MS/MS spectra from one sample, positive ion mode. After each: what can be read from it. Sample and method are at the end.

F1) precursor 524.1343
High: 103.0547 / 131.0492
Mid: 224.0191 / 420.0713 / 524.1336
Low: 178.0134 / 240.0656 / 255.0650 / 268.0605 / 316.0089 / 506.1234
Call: Tentative formulas, best first: C30H22NO8+ (score 0.83, explains 92%); C22H26N3O10S+ (score 0.15, explains 97%). Assuming C30H22NO8+: main product ions: 506.1234 C30H20NO7+, 420.0713 C22H14NO8+, 268.0605 C15H10NO4+, 255.0650 C15H11O4+, 240.0656 C14H10NO3+, 224.0191 C9H6NO6+, 131.0492 C9H7O+, 103.0547 C8H7+. Energy setting: 27.5.

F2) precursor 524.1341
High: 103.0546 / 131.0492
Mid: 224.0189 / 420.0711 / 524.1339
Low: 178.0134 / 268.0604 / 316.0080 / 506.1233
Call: By mass alone: 103.0546 C8H7+. Tentative formulas, best first: C22H26N3O10S+ (score 0.25, explains 95%). Energy setting: 27.5.

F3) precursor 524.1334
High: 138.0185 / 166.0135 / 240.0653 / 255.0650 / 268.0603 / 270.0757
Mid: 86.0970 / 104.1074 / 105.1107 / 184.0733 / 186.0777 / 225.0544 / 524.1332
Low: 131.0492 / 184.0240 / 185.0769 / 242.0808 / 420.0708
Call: By mass alone: 104.1074 C5H14NO+, 86.0970 C5H12N+. Possible markers: 104.1074 (choline). Energy setting: 27.5.

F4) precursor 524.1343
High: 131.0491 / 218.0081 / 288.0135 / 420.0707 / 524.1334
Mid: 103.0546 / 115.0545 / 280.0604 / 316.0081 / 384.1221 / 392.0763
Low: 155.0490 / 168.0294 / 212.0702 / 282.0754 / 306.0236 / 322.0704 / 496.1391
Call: Tentative formulas, best first: C30H22NO8+ (score 0.84, explains 91%); C22H26N3O10S+ (score 0.15, explains 94%). Assuming C30H22NO8+: fragments: 496.1391 C29H22NO7+, 420.0707 C22H14NO8+, 392.0763 C21H14NO7+, 322.0704 C18H12NO5+, 282.0754 C16H12NO4+, 280.0604 C16H10NO4+, 212.0702 C13H10NO2+, 168.0294 C7H6NO4+, 155.0490 C11H7O+, 131.0491 C9H7O+, 115.0545 C9H7+, 103.0546 C8H7+. Energy setting: 27.5.

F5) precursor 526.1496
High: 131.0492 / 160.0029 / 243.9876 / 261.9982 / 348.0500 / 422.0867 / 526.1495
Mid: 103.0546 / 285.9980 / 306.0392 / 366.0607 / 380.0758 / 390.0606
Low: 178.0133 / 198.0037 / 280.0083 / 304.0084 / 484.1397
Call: Tentative formulas, best first: C30H24NO8+ (score 0.80, explains 98%). Assuming C30H24NO8+: assigned ions: 484.1397 C28H22NO7+, 422.0867 C22H16NO8+, 390.0606 C21H12NO7+, 380.0758 C20H14NO7+, 366.0607 C19H12NO7+, 348.0500 C19H10NO6+, 280.0083 C11H6NO8+, 198.0037 C7H4NO6+, 131.0492 C9H7O+, 103.0546 C8H7+. Energy setting: 27.5.

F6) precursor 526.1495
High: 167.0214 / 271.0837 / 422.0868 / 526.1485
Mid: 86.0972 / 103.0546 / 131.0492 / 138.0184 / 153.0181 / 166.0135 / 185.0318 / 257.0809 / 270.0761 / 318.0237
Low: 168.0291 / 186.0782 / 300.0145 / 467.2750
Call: Tentative formulas, best first: C30H24NO8+ (score 0.75, explains 89%). Assuming C30H24NO8+: fragments: 422.0868 C22H16NO8+, 318.0237 C14H8NO8+, 270.0761 C15H12NO4+, 257.0809 C15H13O4+, 168.0291 C7H6NO4+, 166.0135 C7H4NO4+, 153.0181 C7H5O4+, 138.0184 C6H4NO3+, 131.0492 C9H7O+, 103.0546 C8H7+. Energy setting: 27.5.

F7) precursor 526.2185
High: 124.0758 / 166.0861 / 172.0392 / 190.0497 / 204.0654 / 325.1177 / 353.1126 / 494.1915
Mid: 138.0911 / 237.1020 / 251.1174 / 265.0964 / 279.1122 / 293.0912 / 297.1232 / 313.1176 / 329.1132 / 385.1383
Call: Neutral losses: CH4O to 494.1915. By mass alone: 138.0911 C8H12NO+, 124.0758 C7H10NO+. Energy setting: 27.5.

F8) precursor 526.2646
High: 127.0156 / 185.1323 [C14H17+] / 203.1429 [C14H19O+] / 223.1479 [C17H19+] / 301.1789 / 329.1745 [C20H25O4+]
Mid: 81.0341 [C5H5O+] / 93.0704 [C7H9+] / 131.0856 [C10H11+] / 149.0960 [C10H13O+] / 157.1012 [C12H13+] / 170.1090 [C13H14+•] / 171.1169 [C13H15+] / 209.1324 [C16H17+] / 245.1538 [C16H21O2+] / 283.1687 [C19H23O2+] / 311.1637 / 347.1851 [C20H27O5+]
Call: Ion formula probably C26H40NO10+. (p = 0.60). Energy setting: 27.5.

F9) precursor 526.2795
High: 124.0394 [C6H6NO2+]
Low: 80.0501 [C5H6N+] / 315.1949 [C20H27O3+]
Call: Ion C30H40NO7+, likely [M+H]+ of C30H39NO7; structure open. Likely class: Prenol lipids. (p = 0.72). Energy setting: 27.5.
Ranked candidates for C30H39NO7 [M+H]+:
CC1=CCCC2C1(C)C(OC(=O)c1cccnc1)C(OC(=O)C(C)C)C(C)(O)C2(C)C=CC1COC(=O)C1 (in silico), p=13%
other, p=87%

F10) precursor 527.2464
High: 527.2463 [C24H40NaO11+ precursor]
Mid: 483.2565 [C23H40NaO9+] / 509.2361 [C24H38NaO10+]
Low: 81.0342 [C5H5O+] / 85.0290 [C4H5O2+] / 97.0289 [C5H5O2+] / 124.0392 / 147.0433 [C9H7O2+] / 203.0530 [C6H12NaO6+] / 245.0630 [C8H14NaO7+] / 261.1822 [C15H26NaO2+] / 271.0419 [C9H12NaO8+] / 279.1924 [C15H28NaO3+] / 289.0526 [C9H14NaO9+] / 351.2139 [C18H32NaO5+] / 441.2458 [C21H38NaO8+] / 465.2463 [C23H38NaO8+] / 510.2423
Call: Ion C24H40NaO11+, likely [M+Na]+ of C24H40O11; structure open. (p = 0.70). Energy setting: 27.5.

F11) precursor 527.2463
High: 527.2471 [C24H40NaO11+ precursor]
Mid: 483.2576 [C23H40NaO9+] / 495.1957 / 509.2351 [C24H38NaO10+]
Low: 69.0706 [C5H9+] / 81.0342 [C5H5O+] / 91.0548 [C7H7+] / 124.0395 / 138.0553 / 140.0706 / 147.0444 [C9H7O2+] / 245.0633 [C8H14NaO7+] / 261.1835 [C15H26NaO2+] / 279.1920 / 289.0532 [C9H14NaO9+] / 296.1122 / 441.2466 [C21H38NaO8+] / 465.2466 [C23H38NaO8+]
Call: Ion formula probably C24H40NaO11+. (p = 0.83). Energy setting: 27.5.

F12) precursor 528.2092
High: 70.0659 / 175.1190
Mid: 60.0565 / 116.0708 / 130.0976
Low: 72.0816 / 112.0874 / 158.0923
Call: By mass alone: 158.0923 C6H12N3O2+, 130.0976 C5H12N3O+, 116.0708 C5H10NO2+. Energy setting: 27.5.

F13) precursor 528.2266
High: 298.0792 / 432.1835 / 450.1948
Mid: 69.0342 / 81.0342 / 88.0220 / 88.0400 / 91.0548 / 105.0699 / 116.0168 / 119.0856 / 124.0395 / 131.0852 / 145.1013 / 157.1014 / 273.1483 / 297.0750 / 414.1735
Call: By mass alone: 157.1014 C12H13+, 145.1013 C11H13+, 131.0852 C10H11+, 124.0395 C6H6NO2+, 119.0856 C9H11+, 105.0699 C8H9+, 91.0548 C7H7+, 88.0400 C3H6NO2+, 81.0342 C5H5O+, 69.0342 C4H5O+. Energy setting: 27.5.

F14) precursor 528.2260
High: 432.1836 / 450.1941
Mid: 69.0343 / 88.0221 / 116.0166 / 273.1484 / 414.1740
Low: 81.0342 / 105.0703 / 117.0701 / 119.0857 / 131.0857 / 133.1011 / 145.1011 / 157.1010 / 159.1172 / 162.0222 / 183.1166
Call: Tentative formulas, best first: C25H38NO9S+ (score 0.77, explains 88%). Assuming C25H38NO9S+: main product ions: 450.1941 C23H32NO6S+, 432.1836 C23H30NO5S+, 414.1740 C23H28NO4S+, 273.1484 C17H21O3+, 183.1166 C14H15+, 162.0222 C5H8NO3S+, 159.1172 C12H15+, 157.1010 C12H13+, 145.1011 C11H13+, 133.1011 C10H13+, 131.0857 C10H11+, 119.0857 C9H11+, 117.0701 C9H9+, 105.0703 C8H9+, 81.0342 C5H5O+, 69.0343 C4H5O+. Energy setting: 27.5.

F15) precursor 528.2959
High: 124.0394 [C6H6NO2+]
Mid: 119.0857 [C9H11+] / 187.1479 [C14H19+] / 267.2104 [C20H27+]
Low: 81.0706 [C6H9+] / 93.0704 [C7H9+] / 95.0860 [C7H11+] / 105.0702 [C8H9+] / 131.0855 [C10H11+] / 133.1012 [C10H13+] / 145.1011 [C11H13+] / 157.1013 [C12H13+] / 159.1167 [C12H15+] / 171.1168 [C13H15+] / 173.1324 [C13H17+] / 197.1327 [C15H17+] / 211.1479 [C16H19+] / 390.2421 [C26H32NO2+]
Call: Ion formula probably C30H42NO7+. (p = 0.67). Energy setting: 27.5.
Ranked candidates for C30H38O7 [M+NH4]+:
CC(=O)OC1C=CC2(C)C(CC(OC(C)=O)C3(C)C4=CC(=O)OC(c5ccoc5)C4(C)CCC23)C1(C)C, p=16%
other, p=84%

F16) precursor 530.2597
High: 57.0707 [C4H9+] / 81.0705 [C6H9+] / 85.0290 [C4H5O2+] / 111.0444 [C6H7O2+] / 127.0391 [C6H7O3+] / 131.0492 [C9H7O+] / 191.1066 [C12H15O2+] / 209.1171 [C12H17O3+] / 498.1759
Mid: 69.0343 [C4H5O+] / 81.0341 [C5H5O+] / 87.0083 [C3H3O3+] / 97.0288 [C5H5O2+] / 105.0184 [C3H5O4+] / 109.0288 [C6H5O2+] / 145.0495 [C6H9O4+] / 265.1800 [C16H25O3+] / 530.2662 [C25H40NO11+ precursor]
Call: Ion formula probably C25H40NO11+. (p = 0.60). Energy setting: 27.5.

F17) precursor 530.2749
High: 105.0702 [C8H9+] / 211.1478 [C16H19+] / 295.1691 [C20H23O2+] / 313.1793 [C20H25O3+] / 373.2003 [C22H29O5+]
Mid: 89.0602 / 119.0856 [C9H11+] / 131.0855 [C10H11+] / 133.0860 / 145.1011 [C11H13+] / 147.0803 [C10H11O+] / 169.1008 [C13H13+] / 171.1165 [C13H15+] / 187.1479 [C14H19+] / 193.1010 [C15H13+] / 207.1166 [C16H15+] / 235.1478 [C18H19+] / 331.1900 [C20H27O4+]
Call: Ion C29H40NO8+, likely [M+NH4]+ of C29H36O8; structure open. (p = 0.73). Energy setting: 27.5.
Ranked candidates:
CCCC(=O)OC1C=CC(C)=CCC(O)C=CC(C)=CC(NC(=O)C(C)=O)C2(C)C(=O)OC(C1)C(C)C2=O as [M+H]+, p=6%
CC(=O)OC(CC1=CC(=O)OC1)C1(C)C2CCC=C(C)C2(C)C(OC(=O)c2ccccc2)C(O)C1(C)O as [M+NH4]+, p=6%
CCCC(=O)OC1C=CC(C)=CC(NC(=O)C(C)=O)C2(C)C(=O)OC(CC(O)C=CC(C)=CC1)C(C)C2=O as [M+H]+, p=5%
other, p=83%

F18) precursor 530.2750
High: 106.0292 [C6H4NO+] / 124.0395 [C6H6NO2+] / 199.1480 [C15H19+] / 347.2213 [C21H31O4+]
Mid: 93.0705 [C7H9+] / 105.0702 [C8H9+] / 107.0859 [C8H11+] / 119.0858 [C9H11+] / 145.1011 [C11H13+] / 147.1165 [C11H15+] / 157.1013 [C12H13+] / 159.1170 [C12H15+] / 170.1091 [C13H14+•] / 171.1166 [C13H15+] / 185.1326 [C14H17+] / 237.1634 [C18H21+] / 329.2103 / 530.2729 [C29H40NO8+ precursor]
Call: Ion formula probably C29H40NO8+. (p = 0.63). Energy setting: 27.5.
Ranked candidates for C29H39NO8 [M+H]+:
CCCC(=O)OC1C=CC(C)=CCC(O)C=CC(C)=CC(NC(=O)C(C)=O)C2(C)C(=O)OC(C1)C(C)C2=O, p=7%
CCCC(=O)OC1C=CC(C)=CC(NC(=O)C(C)=O)C2(C)C(=O)OC(CC(O)C=CC(C)=CC1)C(C)C2=O, p=5%
Rostratine, CC(=O)OC1CC2C3(C)CCC(O)CC3=CCC2(O)C2(O)CCC(O)(C(C)OC(=O)c3cccnc3)C12C, p=4%
other, p=84%

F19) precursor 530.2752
High: 111.0444 [C6H7O2+] / 124.0395 [C6H6NO2+]
Mid: 69.0343 [C4H5O+] / 83.0498 [C5H7O+] / 297.1848 [C20H25O2+]
Low: 55.0551 [C4H7+] / 105.0703 [C8H9+] / 106.0292 [C6H4NO+] / 113.0603 [C6H9O2+] / 131.0493 [C9H7O+] / 145.1012 [C11H13+] / 155.0853 [C12H11+] / 157.1012 [C12H13+] / 181.1011 [C14H13+] / 183.1168 [C14H15+] / 211.1482 [C16H19+] / 253.1592 [C18H21O+] / 279.1744 [C20H23O+]
Call: Ion C29H40NO8+, likely [M+H]+ of C29H39NO8; structure open. (p = 0.87). Energy setting: 27.5.

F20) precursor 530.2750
High: 111.0444 [C6H7O2+] / 124.0395 [C6H6NO2+]
Mid: 69.0343 [C4H5O+] / 83.0498 [C5H7O+] / 297.1850 [C20H25O2+]
Low: 55.0551 [C4H7+] / 106.0291 [C6H4NO+] / 145.1008 [C11H13+] / 157.1011 [C12H13+] / 159.1169 [C12H15+] / 169.1012 [C13H13+] / 183.1168 [C14H15+] / 195.1172 [C15H15+] / 197.1319 [C15H17+] / 211.1482 [C16H19+] / 235.1479 [C18H19+] / 253.1584 [C18H21O+] / 279.1747 [C20H23O+]
Call: Ion C29H40NO8+, likely [M+H]+ of C29H39NO8; structure open. (p = 0.87). Energy setting: 27.5.

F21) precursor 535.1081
High: 287.0545 [C15H11O6+]
Low: 153.0180 [C7H5O4+]
Call: Likely UNII-Y21Y84KXUM, O=C(O)CC(=O)OCC1OC(Oc2c(-c3ccc(O)cc3)oc3cc(O)cc(O)c3c2=O)C(O)C(O)C1O or a close isomer (C24H22O14, [M+H]+). Likely class: Flavonoids. (p = 0.74). Energy setting: 27.5.
Ranked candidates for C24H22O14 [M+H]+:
UNII-Y21Y84KXUM, O=C(O)CC(=O)OCC1OC(Oc2c(-c3ccc(O)cc3)oc3cc(O)cc(O)c3c2=O)C(O)C(O)C1O, p=74%
other, p=26%

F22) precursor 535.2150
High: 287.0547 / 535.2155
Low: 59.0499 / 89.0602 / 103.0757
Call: By mass alone: 103.0757 C5H11O2+, 89.0602 C4H9O2+. Tentative formulas, best first: C25H36NaO11+ (score 0.28, explains 84%). Energy setting: 27.5.

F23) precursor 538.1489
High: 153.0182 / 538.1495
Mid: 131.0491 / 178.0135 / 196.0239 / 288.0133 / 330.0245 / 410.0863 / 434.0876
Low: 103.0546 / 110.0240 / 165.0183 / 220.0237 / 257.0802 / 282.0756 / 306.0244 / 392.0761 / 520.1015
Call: By mass alone: 110.0240 C5H4NO2+, 103.0546 C8H7+. Tentative formulas, best first: C31H24NO8+ (score 0.42, explains 87%); C23H28N3O10S+ (score 0.16, explains 93%). Energy setting: 27.5.

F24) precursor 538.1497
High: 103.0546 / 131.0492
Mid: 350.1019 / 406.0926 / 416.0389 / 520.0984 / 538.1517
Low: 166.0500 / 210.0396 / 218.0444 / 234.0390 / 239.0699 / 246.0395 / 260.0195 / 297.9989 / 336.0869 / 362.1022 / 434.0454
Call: Tentative formulas, best first: C31H24NO8+ (score 0.67, explains 80%); C23H28N3O10S+ (score 0.08, explains 89%). Assuming C31H24NO8+: main product ions: 406.0926 C22H16NO7+, 362.1022 C21H16NO5+, 350.1019 C20H16NO5+, 336.0869 C19H14NO5+, 246.0395 C12H8NO5+, 239.0699 C15H11O3+, 218.0444 C11H8NO4+, 210.0396 C9H8NO5+, 166.0500 C8H8NO3+, 131.0492 C9H7O+, 103.0546 C8H7+. Energy setting: 27.5.

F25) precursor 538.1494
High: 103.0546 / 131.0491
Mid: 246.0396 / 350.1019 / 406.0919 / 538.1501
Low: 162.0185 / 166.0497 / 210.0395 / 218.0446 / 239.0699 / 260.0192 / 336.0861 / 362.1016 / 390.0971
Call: Tentative formulas, best first: C31H24NO8+ (score 0.82, explains 97%); C23H28N3O10S+ (score 0.17, explains 97%). If right, neutral C31H23NO8, [M+H]+. Assuming C31H24NO8+: fragment formulas: 406.0919 C22H16NO7+, 390.0971 C22H16NO6+, 362.1016 C21H16NO5+, 350.1019 C20H16NO5+, 336.0861 C19H14NO5+, 246.0396 C12H8NO5+, 239.0699 C15H11O3+, 218.0446 C11H8NO4+, 210.0395 C9H8NO5+, 166.0497 C8H8NO3+, 131.0491 C9H7O+, 103.0546 C8H7+. Energy setting: 27.5.

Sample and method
Source given for the study: Scutellaria barbata
Acquired on: Q Exactive
Project: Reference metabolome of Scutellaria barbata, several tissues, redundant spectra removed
